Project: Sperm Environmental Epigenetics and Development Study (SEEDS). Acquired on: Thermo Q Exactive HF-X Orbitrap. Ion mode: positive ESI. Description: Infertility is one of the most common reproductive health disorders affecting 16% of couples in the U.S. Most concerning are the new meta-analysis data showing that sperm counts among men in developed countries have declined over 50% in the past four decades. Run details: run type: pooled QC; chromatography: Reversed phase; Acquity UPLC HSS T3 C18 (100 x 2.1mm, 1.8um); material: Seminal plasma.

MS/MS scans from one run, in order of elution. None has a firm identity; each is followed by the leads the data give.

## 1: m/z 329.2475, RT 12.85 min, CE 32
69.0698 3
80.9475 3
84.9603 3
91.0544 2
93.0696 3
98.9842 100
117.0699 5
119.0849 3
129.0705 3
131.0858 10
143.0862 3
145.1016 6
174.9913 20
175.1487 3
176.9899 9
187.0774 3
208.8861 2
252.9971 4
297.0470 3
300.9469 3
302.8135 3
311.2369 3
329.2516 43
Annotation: Composition C22H33O2+; not identified further. A better scan would help confirm this. Some main peaks are unassigned, so the spectrum may be mixed. The spectrum may be mixed.

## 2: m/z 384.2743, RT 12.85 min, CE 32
72.0808 32 C4H10N+
80.9479 26
296.2958 100 C19H38NO+ (C2O4 lost)
353.1763 40
367.3739 40
Annotation: Ion formula probably C21H38NO5+. (p = 0.78)

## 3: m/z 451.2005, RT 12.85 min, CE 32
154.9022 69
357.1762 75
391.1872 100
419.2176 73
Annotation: Ion formula probably C20H37O7P2+.

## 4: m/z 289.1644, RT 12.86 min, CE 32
55.0546 43 C4H7+
57.0701 9 C4H9+
58.0733 2
70.0655 7
71.0857 6 C5H11+
72.0887 2
83.0856 100 C6H11+
84.9596 2
85.1006 3
88.0758 20
89.0798 5
101.0960 26 C6H13O+ (C8H12O5 lost)
102.0907 2
106.0864 27
107.0898 8
145.0863 3
163.0958 2
207.0858 7 C8H15O6+ (C6H10 lost)
271.2830 10
Annotation: Ion formula probably C14H25O6+. (p = 0.61) The spectrum may be mixed.
Candidates, with the chance of each: 1,3,10,12-tetraoxacyclooctadecane-2,11-dione, O=C1OCCCCCCOC(=O)OCCCCCCO1 as [M+H]+, p=33%; 4-methyl-4-propan-2-yl-1,3-dioxolan-2-one, CC(C)C1(C)COC(=O)O1 as [2M+H]+, p=4%; other, p=63%

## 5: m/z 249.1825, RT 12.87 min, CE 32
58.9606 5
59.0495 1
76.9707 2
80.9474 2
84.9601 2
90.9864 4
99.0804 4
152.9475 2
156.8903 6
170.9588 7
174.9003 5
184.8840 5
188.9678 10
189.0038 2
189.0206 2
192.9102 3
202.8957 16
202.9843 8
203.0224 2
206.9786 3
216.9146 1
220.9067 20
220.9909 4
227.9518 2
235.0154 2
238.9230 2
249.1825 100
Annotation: Reads as inorganic or metal-containing ion. (p = 0.80) The spectrum may be mixed.

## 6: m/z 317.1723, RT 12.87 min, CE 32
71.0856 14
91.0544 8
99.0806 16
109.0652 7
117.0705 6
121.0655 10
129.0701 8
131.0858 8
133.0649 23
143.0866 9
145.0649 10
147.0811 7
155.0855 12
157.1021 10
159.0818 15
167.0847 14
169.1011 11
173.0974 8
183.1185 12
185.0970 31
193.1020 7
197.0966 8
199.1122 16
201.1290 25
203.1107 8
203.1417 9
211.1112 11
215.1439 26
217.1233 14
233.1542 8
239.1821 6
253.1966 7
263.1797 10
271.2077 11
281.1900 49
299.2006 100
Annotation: Composition C17H26NaO4+; not identified further. This ion alone may not settle the call. The spectrum may be mixed.

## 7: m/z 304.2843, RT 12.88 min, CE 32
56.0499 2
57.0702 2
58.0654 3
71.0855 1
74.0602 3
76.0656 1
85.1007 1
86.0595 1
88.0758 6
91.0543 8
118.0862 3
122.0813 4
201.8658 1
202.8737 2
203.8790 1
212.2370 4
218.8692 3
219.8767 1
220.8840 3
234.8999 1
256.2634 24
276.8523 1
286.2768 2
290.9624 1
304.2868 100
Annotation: Formula candidates: C17H38NO3+, score 0.90. Under C17H38NO3+: peaks explained: 256.2634 C16H34NO+, 212.2370 C14H30N+, 122.0813 C4H12NO3+, 118.0862 C5H12NO2+, 91.0543 C7H7+, 88.0758 C4H10NO+, 74.0602 C3H8NO+, 71.0855 C5H11+, 58.0654 C3H8N+, 57.0702 C4H9+, 56.0499 C3H6N+. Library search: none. The spectrum may be mixed.

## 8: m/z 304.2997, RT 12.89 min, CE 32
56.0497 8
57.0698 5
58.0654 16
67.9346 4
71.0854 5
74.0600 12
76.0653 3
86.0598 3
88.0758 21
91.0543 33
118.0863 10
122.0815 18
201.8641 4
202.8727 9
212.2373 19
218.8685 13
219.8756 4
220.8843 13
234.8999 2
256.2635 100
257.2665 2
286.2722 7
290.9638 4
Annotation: Ion formula probably C21H38N+. The spectrum may be mixed.

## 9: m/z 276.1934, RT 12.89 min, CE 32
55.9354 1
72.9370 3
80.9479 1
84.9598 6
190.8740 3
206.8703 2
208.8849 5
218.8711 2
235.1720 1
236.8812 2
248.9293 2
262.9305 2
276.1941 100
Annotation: Reads as inorganic or metal-containing ion. (p = 0.80)

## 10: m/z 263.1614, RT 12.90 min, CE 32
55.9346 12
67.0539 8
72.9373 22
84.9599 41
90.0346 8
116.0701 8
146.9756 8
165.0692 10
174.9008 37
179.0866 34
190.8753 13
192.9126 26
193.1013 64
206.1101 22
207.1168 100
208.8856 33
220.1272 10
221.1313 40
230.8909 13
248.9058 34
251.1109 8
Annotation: Reads as inorganic or metal-containing ion. A better scan would help confirm this. (p = 0.78) The spectrum may be mixed.

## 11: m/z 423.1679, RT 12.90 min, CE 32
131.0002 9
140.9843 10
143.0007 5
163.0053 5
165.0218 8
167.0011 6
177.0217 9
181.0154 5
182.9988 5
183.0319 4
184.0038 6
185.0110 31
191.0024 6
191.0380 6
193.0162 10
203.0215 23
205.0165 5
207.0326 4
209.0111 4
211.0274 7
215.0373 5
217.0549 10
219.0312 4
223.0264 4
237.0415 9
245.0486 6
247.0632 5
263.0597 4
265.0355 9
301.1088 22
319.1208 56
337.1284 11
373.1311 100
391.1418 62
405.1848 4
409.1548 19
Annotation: Reads as metal adduct ion. (p = 0.56)

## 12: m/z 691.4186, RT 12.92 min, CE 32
357.2031 100 C20H30NaO4+
Annotation: Ion formula probably C40H60NaO8+. (p = 0.85)

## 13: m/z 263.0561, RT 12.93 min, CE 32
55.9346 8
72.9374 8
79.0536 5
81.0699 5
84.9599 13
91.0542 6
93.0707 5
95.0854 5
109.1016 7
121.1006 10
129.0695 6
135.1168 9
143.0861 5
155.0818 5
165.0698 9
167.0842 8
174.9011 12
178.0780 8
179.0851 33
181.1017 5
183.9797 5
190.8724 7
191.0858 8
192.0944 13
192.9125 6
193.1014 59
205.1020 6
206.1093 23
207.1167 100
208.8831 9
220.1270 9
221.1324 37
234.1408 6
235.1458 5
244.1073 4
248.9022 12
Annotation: Reads as inorganic or metal-containing ion. A better scan would help confirm this. (p = 0.78) The spectrum may be mixed.

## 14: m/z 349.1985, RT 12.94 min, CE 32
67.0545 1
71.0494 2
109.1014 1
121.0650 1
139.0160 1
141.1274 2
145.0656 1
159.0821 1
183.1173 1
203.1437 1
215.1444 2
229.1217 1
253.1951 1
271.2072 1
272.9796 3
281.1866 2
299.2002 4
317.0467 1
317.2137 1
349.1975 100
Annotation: Fragments with one fitting formula: 141.1274 C9H17O+, 121.0650 C8H9O+, 109.1014 C8H13+, 71.0494 C4H7O+, 67.0545 C5H7+. No formula scored well. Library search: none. The spectrum may be mixed.

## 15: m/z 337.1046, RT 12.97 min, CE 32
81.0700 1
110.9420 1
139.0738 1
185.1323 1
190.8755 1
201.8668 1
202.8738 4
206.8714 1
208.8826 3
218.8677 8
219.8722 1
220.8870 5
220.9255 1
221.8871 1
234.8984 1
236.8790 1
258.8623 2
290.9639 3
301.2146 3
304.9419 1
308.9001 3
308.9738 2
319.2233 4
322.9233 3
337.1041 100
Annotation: Composition C18H18NaO5+; not identified further. This ion alone may not settle the call. The spectrum may be mixed.

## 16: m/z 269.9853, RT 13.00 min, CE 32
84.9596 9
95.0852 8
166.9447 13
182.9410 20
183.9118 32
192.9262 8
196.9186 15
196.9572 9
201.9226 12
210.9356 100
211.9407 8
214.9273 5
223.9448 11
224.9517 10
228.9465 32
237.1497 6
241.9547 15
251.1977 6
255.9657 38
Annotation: Reads as inorganic or metal-containing ion. (p = 0.80)
